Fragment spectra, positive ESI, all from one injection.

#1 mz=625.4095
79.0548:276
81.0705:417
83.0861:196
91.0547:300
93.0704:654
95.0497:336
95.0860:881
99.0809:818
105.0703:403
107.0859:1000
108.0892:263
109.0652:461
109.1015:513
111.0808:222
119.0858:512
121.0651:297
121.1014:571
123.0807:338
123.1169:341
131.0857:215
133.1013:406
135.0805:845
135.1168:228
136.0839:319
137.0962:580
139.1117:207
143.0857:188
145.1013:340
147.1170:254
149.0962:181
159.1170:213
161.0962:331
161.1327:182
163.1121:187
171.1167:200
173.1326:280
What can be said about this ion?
Formula candidates: C38H57O7+ (96% of fragment height). Top candidate: [M+H]+ of C38H56O7. If C38H57O7+: assigned ions: 173.1326 C13H17+, 171.1167 C13H15+, 163.1121 C11H15O+, 161.1327 C12H17+, 161.0962 C11H13O+, 159.1170 C12H15+, 149.0962 C10H13O+, 147.1170 C11H15+, 145.1013 C11H13+, 143.0857 C11H11+, 139.1117 C9H15O+, 137.0962 C9H13O+, 135.1168 C10H15+, 135.0805 C9H11O+, 133.1013 C10H13+, 131.0857 C10H11+, 123.1169 C9H15+, 123.0807 C8H11O+, 121.1014 C9H13+, 121.0651 C8H9O+, 119.0858 C9H11+, 111.0808 C7H11O+, 109.1015 C8H13+, 109.0652 C7H9O+, 107.0859 C8H11+, 105.0703 C8H9+, 99.0809 C6H11O+, 95.0860 C7H11+, 95.0497 C6H7O+, 93.0704 C7H9+, 91.0547 C7H7+, 83.0861 C6H11+, 81.0705 C6H9+, 79.0548 C6H7+. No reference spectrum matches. Eluted at 752 s.

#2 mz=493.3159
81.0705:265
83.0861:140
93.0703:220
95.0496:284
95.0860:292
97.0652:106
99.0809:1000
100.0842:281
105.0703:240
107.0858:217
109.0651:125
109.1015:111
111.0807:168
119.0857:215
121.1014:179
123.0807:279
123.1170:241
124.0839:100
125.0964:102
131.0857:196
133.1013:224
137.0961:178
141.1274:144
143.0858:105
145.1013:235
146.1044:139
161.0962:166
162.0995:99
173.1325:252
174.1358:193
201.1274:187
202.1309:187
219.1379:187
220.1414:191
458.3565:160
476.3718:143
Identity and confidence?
Best ion formula, uncertain: C28H45O7+. Eluted at 752 s.
Fragment ions: 81.0705 C6H9+; 83.0861 C6H11+; 93.0703 C7H9+; 95.0496 C6H7O+; 95.0860 C7H11+; 97.0652 C6H9O+; 99.0809 C6H11O+; 105.0703 C8H9+; 107.0858 C8H11+; 109.0651 C7H9O+; 109.1015 C8H13+; 111.0807 C7H11O+; 119.0857 C9H11+; 121.1014 C9H13+; 123.0807 C8H11O+; 123.1170 C9H15+; 125.0964 C8H13O+; 131.0857 C10H11+; 133.1013 C10H13+; 137.0961 C9H13O+; 141.1274 C9H17O+; 143.0858 C11H11+; 145.1013 C11H13+; 161.0962 C11H13O+; 173.1325 C13H17+; 201.1274 C14H17O+; 219.1379 C14H19O2+

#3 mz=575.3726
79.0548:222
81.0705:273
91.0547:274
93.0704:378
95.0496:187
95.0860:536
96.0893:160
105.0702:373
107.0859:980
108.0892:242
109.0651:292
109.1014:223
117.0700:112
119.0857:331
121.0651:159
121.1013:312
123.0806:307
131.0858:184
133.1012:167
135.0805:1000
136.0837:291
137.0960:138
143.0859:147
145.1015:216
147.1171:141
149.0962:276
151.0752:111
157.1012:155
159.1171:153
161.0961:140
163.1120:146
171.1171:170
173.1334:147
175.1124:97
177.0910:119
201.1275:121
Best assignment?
Best ion formula, uncertain: C37H51O5+. Eluted at 754 s.
Fragment ions: 79.0548 C6H7+; 81.0705 C6H9+; 91.0547 C7H7+; 93.0704 C7H9+; 95.0496 C6H7O+; 95.0860 C7H11+; 105.0702 C8H9+; 107.0859 C8H11+; 109.0651 C7H9O+; 109.1014 C8H13+; 117.0700 C9H9+; 119.0857 C9H11+; 121.0651 C8H9O+; 121.1013 C9H13+; 123.0806 C8H11O+; 131.0858 C10H11+; 133.1012 C10H13+; 135.0805 C9H11O+; 137.0960 C9H13O+; 143.0859 C11H11+; 145.1015 C11H13+; 147.1171 C11H15+; 149.0962 C10H13O+; 151.0752 C9H11O2+; 157.1012 C12H13+; 159.1171 C12H15+; 161.0961 C11H13O+; 163.1120 C11H15O+; 171.1171 C13H15+; 173.1334 C13H17+; 175.1124 C12H15O+; 177.0910 C11H13O2+; 201.1275 C14H17O+

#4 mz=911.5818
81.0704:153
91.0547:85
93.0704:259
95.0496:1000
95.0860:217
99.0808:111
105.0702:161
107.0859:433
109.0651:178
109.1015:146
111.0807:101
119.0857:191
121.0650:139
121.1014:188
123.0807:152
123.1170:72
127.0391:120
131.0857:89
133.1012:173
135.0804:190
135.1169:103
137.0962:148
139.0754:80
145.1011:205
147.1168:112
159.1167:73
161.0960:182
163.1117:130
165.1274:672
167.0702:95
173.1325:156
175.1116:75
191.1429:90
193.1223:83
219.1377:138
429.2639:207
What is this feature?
Fragments with one fitting formula: 173.1325 C13H17+, 165.1274 C11H17O+, 163.1117 C11H15O+, 161.0960 C11H13O+, 159.1167 C12H15+, 147.1168 C11H15+, 145.1011 C11H13+, 137.0962 C9H13O+, 135.1169 C10H15+, 135.0804 C9H11O+, 133.1012 C10H13+, 131.0857 C10H11+, 127.0391 C6H7O3+, 123.1170 C9H15+, 123.0807 C8H11O+, 121.1014 C9H13+, 121.0650 C8H9O+, 119.0857 C9H11+, 111.0807 C7H11O+, 109.1015 C8H13+, 109.0651 C7H9O+, 107.0859 C8H11+, 105.0702 C8H9+, 99.0808 C6H11O+, 95.0860 C7H11+, 95.0496 C6H7O+, 93.0704 C7H9+, 91.0547 C7H7+, 81.0704 C6H9+. No formula scored well. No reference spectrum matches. Eluted at 755 s.

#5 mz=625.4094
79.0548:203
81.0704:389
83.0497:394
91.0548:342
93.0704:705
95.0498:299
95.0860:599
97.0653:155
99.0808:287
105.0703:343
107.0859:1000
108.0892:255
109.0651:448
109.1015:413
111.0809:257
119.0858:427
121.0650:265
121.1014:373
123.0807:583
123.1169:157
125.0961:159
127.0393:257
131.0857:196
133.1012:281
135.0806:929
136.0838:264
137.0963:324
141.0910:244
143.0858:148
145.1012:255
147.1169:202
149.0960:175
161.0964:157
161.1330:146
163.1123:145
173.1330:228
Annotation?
Formula candidates: C38H57O7+ (96% of fragment height). Top candidate: [M+H]+ of C38H56O7. If C38H57O7+: peaks explained: 173.1330 C13H17+, 163.1123 C11H15O+, 161.1330 C12H17+, 161.0964 C11H13O+, 149.0960 C10H13O+, 147.1169 C11H15+, 145.1012 C11H13+, 143.0858 C11H11+, 141.0910 C8H13O2+, 137.0963 C9H13O+, 135.0806 C9H11O+, 133.1012 C10H13+, 131.0857 C10H11+, 127.0393 C6H7O3+, 125.0961 C8H13O+, 123.1169 C9H15+, 123.0807 C8H11O+, 121.1014 C9H13+, 121.0650 C8H9O+, 119.0858 C9H11+, 111.0809 C7H11O+, 109.1015 C8H13+, 109.0651 C7H9O+, 107.0859 C8H11+, 105.0703 C8H9+, 99.0808 C6H11O+, 97.0653 C6H9O+, 95.0860 C7H11+, 95.0498 C6H7O+, 93.0704 C7H9+, 91.0548 C7H7+, 83.0497 C5H7O+, 81.0704 C6H9+, 79.0548 C6H7+. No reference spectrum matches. Eluted at 755 s.

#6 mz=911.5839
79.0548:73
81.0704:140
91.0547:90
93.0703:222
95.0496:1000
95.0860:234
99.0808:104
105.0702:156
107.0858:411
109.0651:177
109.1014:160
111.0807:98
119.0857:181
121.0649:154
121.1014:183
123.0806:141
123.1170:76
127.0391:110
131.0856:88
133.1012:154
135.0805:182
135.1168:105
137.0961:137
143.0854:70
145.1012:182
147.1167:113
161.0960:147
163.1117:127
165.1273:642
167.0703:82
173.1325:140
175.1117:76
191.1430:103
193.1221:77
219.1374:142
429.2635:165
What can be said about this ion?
Fragments with one fitting formula: 173.1325 C13H17+, 165.1273 C11H17O+, 163.1117 C11H15O+, 161.0960 C11H13O+, 147.1167 C11H15+, 145.1012 C11H13+, 143.0854 C11H11+, 137.0961 C9H13O+, 135.1168 C10H15+, 135.0805 C9H11O+, 133.1012 C10H13+, 131.0856 C10H11+, 127.0391 C6H7O3+, 123.1170 C9H15+, 123.0806 C8H11O+, 121.1014 C9H13+, 121.0649 C8H9O+, 119.0857 C9H11+, 111.0807 C7H11O+, 109.1014 C8H13+, 109.0651 C7H9O+, 107.0858 C8H11+, 105.0702 C8H9+, 99.0808 C6H11O+, 95.0860 C7H11+, 95.0496 C6H7O+, 93.0703 C7H9+, 91.0547 C7H7+, 81.0704 C6H9+. No formula scored well. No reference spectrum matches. Eluted at 756 s.

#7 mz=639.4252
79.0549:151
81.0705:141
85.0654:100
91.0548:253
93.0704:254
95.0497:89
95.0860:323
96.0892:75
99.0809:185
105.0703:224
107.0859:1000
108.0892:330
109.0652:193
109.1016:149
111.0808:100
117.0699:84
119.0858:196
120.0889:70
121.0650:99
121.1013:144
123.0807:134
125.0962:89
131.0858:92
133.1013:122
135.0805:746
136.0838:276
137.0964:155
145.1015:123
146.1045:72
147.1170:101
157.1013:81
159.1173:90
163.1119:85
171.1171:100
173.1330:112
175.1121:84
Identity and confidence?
Best ion formula, uncertain: C39H59O7+. Eluted at 758 s.
Chance of each structure for C39H60O8 [M+H-H2O]+: 0.15 C=CC=CCCC1OC2CCC3(C)OC4C(O)CC5(C)OC(CCC=C(C)C(C)=CC=O)C(C)CC5OC4CC3OC2CCC1(C)O; 0.85 not listed
Fragment ions: 79.0549 C6H7+; 81.0705 C6H9+; 85.0654 C5H9O+; 91.0548 C7H7+; 93.0704 C7H9+; 95.0497 C6H7O+; 95.0860 C7H11+; 99.0809 C6H11O+; 105.0703 C8H9+; 107.0859 C8H11+; 109.0652 C7H9O+; 109.1016 C8H13+; 111.0808 C7H11O+; 117.0699 C9H9+; 119.0858 C9H11+; 121.0650 C8H9O+; 121.1013 C9H13+; 123.0807 C8H11O+; 125.0962 C8H13O+; 131.0858 C10H11+; 133.1013 C10H13+; 135.0805 C9H11O+; 137.0964 C9H13O+; 145.1015 C11H13+; 147.1170 C11H15+; 157.1013 C12H13+; 159.1173 C12H15+; 163.1119 C11H15O+; 171.1171 C13H15+; 173.1330 C13H17+; 175.1121 C12H15O+

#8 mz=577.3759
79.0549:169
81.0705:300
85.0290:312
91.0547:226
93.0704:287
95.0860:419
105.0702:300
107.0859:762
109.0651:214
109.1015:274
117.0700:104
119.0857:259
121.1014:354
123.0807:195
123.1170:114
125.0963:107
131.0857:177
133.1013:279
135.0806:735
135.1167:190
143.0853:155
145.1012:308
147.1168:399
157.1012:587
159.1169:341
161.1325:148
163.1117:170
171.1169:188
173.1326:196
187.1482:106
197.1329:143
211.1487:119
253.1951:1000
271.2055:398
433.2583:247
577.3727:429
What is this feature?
Fragments with one fitting formula: 173.1326 C13H17+, 171.1169 C13H15+, 163.1117 C11H15O+, 161.1325 C12H17+, 159.1169 C12H15+, 157.1012 C12H13+, 147.1168 C11H15+, 145.1012 C11H13+, 143.0853 C11H11+, 135.1167 C10H15+, 135.0806 C9H11O+, 133.1013 C10H13+, 131.0857 C10H11+, 125.0963 C8H13O+, 123.1170 C9H15+, 123.0807 C8H11O+, 121.1014 C9H13+, 119.0857 C9H11+, 117.0700 C9H9+, 109.1015 C8H13+, 109.0651 C7H9O+, 107.0859 C8H11+, 105.0702 C8H9+, 95.0860 C7H11+, 93.0704 C7H9+, 91.0547 C7H7+, 85.0290 C4H5O2+, 81.0705 C6H9+. No formula scored well. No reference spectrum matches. Eluted at 765 s.

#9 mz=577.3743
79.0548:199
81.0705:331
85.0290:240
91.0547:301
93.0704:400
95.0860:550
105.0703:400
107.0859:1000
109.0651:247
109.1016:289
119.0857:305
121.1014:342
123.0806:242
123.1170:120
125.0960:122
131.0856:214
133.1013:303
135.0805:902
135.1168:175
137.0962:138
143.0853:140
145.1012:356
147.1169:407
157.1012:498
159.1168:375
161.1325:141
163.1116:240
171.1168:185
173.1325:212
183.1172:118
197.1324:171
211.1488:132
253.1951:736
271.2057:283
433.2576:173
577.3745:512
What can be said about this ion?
Best ion formula, uncertain: C33H53O8+. This spectrum alone may not be enough to confirm it. Eluted at 766 s.
Fragment ions: 79.0548 C6H7+; 81.0705 C6H9+; 85.0290 C4H5O2+; 91.0547 C7H7+; 93.0704 C7H9+; 95.0860 C7H11+; 105.0703 C8H9+; 107.0859 C8H11+; 109.0651 C7H9O+; 109.1016 C8H13+; 119.0857 C9H11+; 121.1014 C9H13+; 123.0806 C8H11O+; 123.1170 C9H15+; 125.0960 C8H13O+; 131.0856 C10H11+; 133.1013 C10H13+; 135.0805 C9H11O+; 135.1168 C10H15+; 137.0962 C9H13O+; 143.0853 C11H11+; 145.1012 C11H13+; 147.1169 C11H15+; 157.1012 C12H13+; 159.1168 C12H15+; 161.1325 C12H17+; 163.1116 C11H15O+; 171.1168 C13H15+; 173.1325 C13H17+; 183.1172 C14H15+; 197.1324 C15H17+; 211.1488 C16H19+; 253.1951 C19H25+; 271.2057 C19H27O+; 577.3745 C33H53O8+ (precursor)

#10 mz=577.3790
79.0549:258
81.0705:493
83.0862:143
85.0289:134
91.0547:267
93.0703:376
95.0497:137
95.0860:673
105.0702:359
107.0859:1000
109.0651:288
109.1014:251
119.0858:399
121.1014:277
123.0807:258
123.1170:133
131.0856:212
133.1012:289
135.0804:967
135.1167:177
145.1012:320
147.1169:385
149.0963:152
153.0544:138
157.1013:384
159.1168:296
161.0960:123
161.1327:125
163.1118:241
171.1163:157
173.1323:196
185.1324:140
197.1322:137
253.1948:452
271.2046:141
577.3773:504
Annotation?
Fragments with one fitting formula: 173.1323 C13H17+, 163.1118 C11H15O+, 161.1327 C12H17+, 161.0960 C11H13O+, 159.1168 C12H15+, 157.1013 C12H13+, 149.0963 C10H13O+, 147.1169 C11H15+, 145.1012 C11H13+, 135.1167 C10H15+, 135.0804 C9H11O+, 133.1012 C10H13+, 131.0856 C10H11+, 123.1170 C9H15+, 123.0807 C8H11O+, 121.1014 C9H13+, 119.0858 C9H11+, 109.1014 C8H13+, 109.0651 C7H9O+, 107.0859 C8H11+, 105.0702 C8H9+, 95.0860 C7H11+, 95.0497 C6H7O+, 93.0703 C7H9+, 91.0547 C7H7+, 85.0289 C4H5O2+, 81.0705 C6H9+. Formula candidates: C39H49N2O2+ (96% of fragment height). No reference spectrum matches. Eluted at 767 s.

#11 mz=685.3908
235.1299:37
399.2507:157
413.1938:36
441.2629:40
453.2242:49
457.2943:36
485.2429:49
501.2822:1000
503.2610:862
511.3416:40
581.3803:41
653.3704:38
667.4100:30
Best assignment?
Likely formula C37H58O10 ([M+Na]+, ion C37H58NaO10+). A better scan would help confirm this. Eluted at 776 s.
Fragment ions: 399.2507 C23H36NaO4+; 453.2242 C25H34NaO6+; 501.2822 C27H42NaO7+; 503.2610 C26H40NaO8+

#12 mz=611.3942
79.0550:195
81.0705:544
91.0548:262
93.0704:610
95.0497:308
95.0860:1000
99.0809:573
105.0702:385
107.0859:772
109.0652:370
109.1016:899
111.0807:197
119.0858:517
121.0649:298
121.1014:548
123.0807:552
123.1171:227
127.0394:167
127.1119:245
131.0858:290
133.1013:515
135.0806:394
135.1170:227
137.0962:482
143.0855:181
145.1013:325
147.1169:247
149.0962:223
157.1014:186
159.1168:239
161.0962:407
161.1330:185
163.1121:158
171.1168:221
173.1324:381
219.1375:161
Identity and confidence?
Formula candidates: C37H55O7+ (95% of fragment height). Top candidate: [M+H]+ of C37H54O7. If C37H55O7+: fragments: 219.1375 C14H19O2+, 173.1324 C13H17+, 171.1168 C13H15+, 163.1121 C11H15O+, 161.1330 C12H17+, 161.0962 C11H13O+, 159.1168 C12H15+, 157.1014 C12H13+, 149.0962 C10H13O+, 147.1169 C11H15+, 145.1013 C11H13+, 143.0855 C11H11+, 137.0962 C9H13O+, 135.1170 C10H15+, 135.0806 C9H11O+, 133.1013 C10H13+, 131.0858 C10H11+, 127.1119 C8H15O+, 127.0394 C6H7O3+, 123.1171 C9H15+, 123.0807 C8H11O+, 121.1014 C9H13+, 121.0649 C8H9O+, 119.0858 C9H11+, 111.0807 C7H11O+, 109.1016 C8H13+, 109.0652 C7H9O+, 107.0859 C8H11+, 105.0702 C8H9+, 99.0809 C6H11O+, 95.0860 C7H11+, 95.0497 C6H7O+, 93.0704 C7H9+, 91.0548 C7H7+, 81.0705 C6H9+, 79.0550 C6H7+. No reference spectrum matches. Eluted at 780 s.

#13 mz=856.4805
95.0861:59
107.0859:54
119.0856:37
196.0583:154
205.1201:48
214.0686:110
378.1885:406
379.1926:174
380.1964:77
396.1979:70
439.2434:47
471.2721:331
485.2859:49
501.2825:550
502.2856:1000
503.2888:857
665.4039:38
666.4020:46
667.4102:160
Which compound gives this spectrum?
Best ion formula, uncertain: C45H71NNaO13+. Eluted at 781 s.
Chance of each structure for C45H71NO13 [M+Na]+: 0.07 CC=CC1OC(O)(C(C)C(O)C(C)C2OC(=O)C(OC)=CC(C)=CC(C)C(O)C(CC)C=C(C)CC(C)=CC=CC2O)CC(OC2CC(O)C(OC(N)=O)C(C)O2)C1C (in silico); 0.05 CC=CC1OC(O)(C(C)C(O)C(C)C2OC(=O)C(OC)=CC(C)=CC(C)C(O)C(C)C=C(C)CC(C)=CC=CC2OC)CC(OC2CC(O)C(OC(N)=O)C(C)O2)C1C (in silico); 0.88 not listed
Fragment ions: 95.0861 C7H11+; 107.0859 C8H11+; 196.0583 C7H11NNaO4+; 205.1201 C11H18NaO2+; 214.0686 C7H13NNaO5+; 378.1885 C18H29NNaO6+; 439.2434 C34H31+; 471.2721 C26H40NaO6+; 501.2825 C27H42NaO7+; 502.2856 C21H44NO12+; 503.2888 C28H41NO7+•; 666.4020 C39H56NO8+; 667.4102 C39H57NO8+•

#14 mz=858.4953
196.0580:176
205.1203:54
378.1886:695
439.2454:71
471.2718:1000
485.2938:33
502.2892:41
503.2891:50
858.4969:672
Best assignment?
Likely formula C45H73NO13 ([M+Na]+, ion C45H73NNaO13+). Eluted at 784 s.
Fragment ions: 196.0580 C7H11NNaO4+; 205.1203 C11H18NaO2+; 378.1886 C18H29NNaO6+; 439.2454 C25H36NaO5+; 471.2718 C26H40NaO6+; 858.4969 C45H73NNaO13+ (precursor)

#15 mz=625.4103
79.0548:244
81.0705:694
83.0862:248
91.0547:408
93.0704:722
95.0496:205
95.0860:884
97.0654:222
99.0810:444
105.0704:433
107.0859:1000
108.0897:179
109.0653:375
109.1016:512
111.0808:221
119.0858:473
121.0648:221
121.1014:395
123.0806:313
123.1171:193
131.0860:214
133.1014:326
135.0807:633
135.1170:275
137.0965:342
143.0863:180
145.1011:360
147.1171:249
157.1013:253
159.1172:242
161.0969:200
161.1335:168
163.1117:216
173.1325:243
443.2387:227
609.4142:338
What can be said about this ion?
Formula candidates: C38H57O7+ (100% of fragment height). Top candidate: [M+H]+ of C38H56O7. If C38H57O7+: fragments: 173.1325 C13H17+, 163.1117 C11H15O+, 161.1335 C12H17+, 161.0969 C11H13O+, 159.1172 C12H15+, 157.1013 C12H13+, 147.1171 C11H15+, 145.1011 C11H13+, 143.0863 C11H11+, 137.0965 C9H13O+, 135.1170 C10H15+, 135.0807 C9H11O+, 133.1014 C10H13+, 131.0860 C10H11+, 123.1171 C9H15+, 123.0806 C8H11O+, 121.1014 C9H13+, 121.0648 C8H9O+, 119.0858 C9H11+, 111.0808 C7H11O+, 109.1016 C8H13+, 109.0653 C7H9O+, 107.0859 C8H11+, 105.0704 C8H9+, 99.0810 C6H11O+, 97.0654 C6H9O+, 95.0860 C7H11+, 95.0496 C6H7O+, 93.0704 C7H9+, 91.0547 C7H7+, 83.0862 C6H11+, 81.0705 C6H9+, 79.0548 C6H7+. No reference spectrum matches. Eluted at 789 s.

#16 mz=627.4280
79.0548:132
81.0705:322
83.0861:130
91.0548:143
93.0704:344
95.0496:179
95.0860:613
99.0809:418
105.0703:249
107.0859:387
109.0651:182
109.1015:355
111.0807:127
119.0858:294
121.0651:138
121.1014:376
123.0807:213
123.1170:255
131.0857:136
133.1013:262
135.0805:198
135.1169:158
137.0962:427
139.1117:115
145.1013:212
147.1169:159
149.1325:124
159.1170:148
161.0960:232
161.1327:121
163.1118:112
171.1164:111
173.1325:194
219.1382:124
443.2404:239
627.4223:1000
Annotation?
Formula candidates: C35H63O7S+ (90% of fragment height). Top candidate: [M+H]+ of C35H62O7S. If C35H63O7S+: peaks explained: 219.1382 C14H19O2+, 173.1325 C13H17+, 171.1164 C13H15+, 163.1118 C11H15O+, 161.1327 C12H17+, 161.0960 C11H13O+, 159.1170 C12H15+, 149.1325 C11H17+, 147.1169 C11H15+, 145.1013 C11H13+, 139.1117 C9H15O+, 137.0962 C9H13O+, 135.1169 C10H15+, 135.0805 C9H11O+, 133.1013 C10H13+, 131.0857 C10H11+, 123.1170 C9H15+, 123.0807 C8H11O+, 121.1014 C9H13+, 121.0651 C8H9O+, 119.0858 C9H11+, 111.0807 C7H11O+, 109.1015 C8H13+, 109.0651 C7H9O+, 107.0859 C8H11+, 105.0703 C8H9+, 99.0809 C6H11O+, 95.0860 C7H11+, 95.0496 C6H7O+, 93.0704 C7H9+, 91.0548 C7H7+, 83.0861 C6H11+, 81.0705 C6H9+, 79.0548 C6H7+. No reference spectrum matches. Eluted at 798 s.

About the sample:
Organism or sample type: Streptomyces scabies
Acquired on: Q Exactive
Genotype: wild type
Medium: OBA
Extract: methanol
Project: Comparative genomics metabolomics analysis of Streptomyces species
